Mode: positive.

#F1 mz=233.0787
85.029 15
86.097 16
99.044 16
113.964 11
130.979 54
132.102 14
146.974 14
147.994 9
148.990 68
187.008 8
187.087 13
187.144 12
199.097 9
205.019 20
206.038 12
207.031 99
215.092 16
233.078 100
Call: Small ions: 99.044 C5H7O2+, 86.097 C5H12N+, 85.029 C4H5O2+. Possible markers: 86.097 (leucine or isoleucine immonium). tR 0.6 min.

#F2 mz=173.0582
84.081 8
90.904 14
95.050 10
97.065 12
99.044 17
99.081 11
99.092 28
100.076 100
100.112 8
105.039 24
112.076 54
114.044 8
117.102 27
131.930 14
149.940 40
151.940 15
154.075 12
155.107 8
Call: Small ions: 99.044 C5H7O2+, 97.065 C6H9O+, 95.050 C6H7O+, 84.081 C5H10N+. tR 0.6 min.

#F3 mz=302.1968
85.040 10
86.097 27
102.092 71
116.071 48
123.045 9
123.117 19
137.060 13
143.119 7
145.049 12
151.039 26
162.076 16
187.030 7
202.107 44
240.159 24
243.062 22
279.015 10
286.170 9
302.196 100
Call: Tentatively CC1(C)CC(OC(=O)CCC(=O)O)CC(C)(C)N1CCO (C15H27NO5, [M+H]+). This scan alone may not settle the call. tR 0.6 min.
Candidates for C15H27NO5 [M+H]+, with the chance of each: CC1(C)CC(OC(=O)CCC(=O)O)CC(C)(C)N1CCO: 0.64 | other: 0.36
Assigned peaks: 86.097: C5H12N+ | 102.092: C5H12NO+ | 116.071: C5H10NO2+ | 123.117: C9H15+ | 137.060: C8H9O2+ | 145.049: C6H9O4+ | 151.039: C8H7O3+ | 162.076: C6H12NO4+ | 202.107: C9H16NO4+ | 240.159: C13H22NO3+ (loss of C2H6O2) | 302.196: precursor

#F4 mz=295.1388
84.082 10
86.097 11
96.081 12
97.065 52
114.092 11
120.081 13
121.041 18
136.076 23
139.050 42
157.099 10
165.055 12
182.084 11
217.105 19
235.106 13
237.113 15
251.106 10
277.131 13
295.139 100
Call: Small ions: 139.050 C6H7N2O2+, 120.081 C8H10N+, 114.092 C6H12NO+, 97.065 C6H9O+, 96.081 C6H10N+, 86.097 C5H12N+. Possible markers: 120.081 (phenylalanine immonium), 86.097 (leucine or isoleucine immonium). tR 0.6 min.

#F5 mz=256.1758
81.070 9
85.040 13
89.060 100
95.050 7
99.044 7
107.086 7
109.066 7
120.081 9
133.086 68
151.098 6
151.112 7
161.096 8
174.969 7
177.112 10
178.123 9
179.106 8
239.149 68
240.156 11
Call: [M+NH4]+ of C10H22O6, probably pentaethylene glycol, OCCOCCOCCOCCOCCO. Class: Organooxygen compounds. tR 0.6 min.
Candidates for C10H22O6 [M+NH4]+, with the chance of each: pentaethylene glycol, OCCOCCOCCOCCOCCO: 0.84 | other: 0.16
Assigned peaks: 81.070: C6H9+ | 89.060: C4H9O2+ from *CCOCCO | 95.050: C6H7O+ | 99.044: C5H7O2+ | 107.086: C8H11+ | 133.086: C6H13O3+ from *CCOCCOCCO | 177.112: C8H17O4+ from *CCOCCOCCOCCO | 239.149: C10H23O6+ (loss of NH3)

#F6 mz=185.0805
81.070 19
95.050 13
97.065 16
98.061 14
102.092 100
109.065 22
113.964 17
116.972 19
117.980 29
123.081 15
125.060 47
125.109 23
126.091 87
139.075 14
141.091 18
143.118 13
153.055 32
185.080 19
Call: Ion C9H13O4+, likely [M+H]+ of C9H12O4; structure open. Some main peaks are unassigned, so the spectrum may be mixed. tR 0.6 min.

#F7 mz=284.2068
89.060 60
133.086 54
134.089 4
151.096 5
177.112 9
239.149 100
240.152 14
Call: Tentatively 3,6,9,12,15-Pentaoxaheptadecan-1-ol, CCOCCOCCOCCOCCOCCO (C12H26O6, [M+NH4]+). tR 0.6 min.
Candidates for C12H26O6 [M+NH4]+, with the chance of each: 3,6,9,12,15-Pentaoxaheptadecan-1-ol, CCOCCOCCOCCOCCOCCO: 0.55 | other: 0.45
Assigned peaks: 89.060: C4H9O2+ | 133.086: C6H13O3+ | 151.096: C6H15O4+ | 239.149: C10H23O6+ (loss of C2H7N)

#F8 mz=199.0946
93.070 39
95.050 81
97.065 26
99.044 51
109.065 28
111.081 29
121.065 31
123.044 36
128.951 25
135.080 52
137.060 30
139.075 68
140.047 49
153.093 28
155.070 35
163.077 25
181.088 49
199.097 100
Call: Small ions: 123.044 C7H7O2+. tR 0.6 min.

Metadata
Listed for the study as a whole: Homo sapiens, environmental samples
MS platform: Orbitrap (Q-Exactive)
Study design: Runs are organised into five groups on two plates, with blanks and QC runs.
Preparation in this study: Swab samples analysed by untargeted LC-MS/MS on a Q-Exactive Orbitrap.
Sample metadata: material: swab
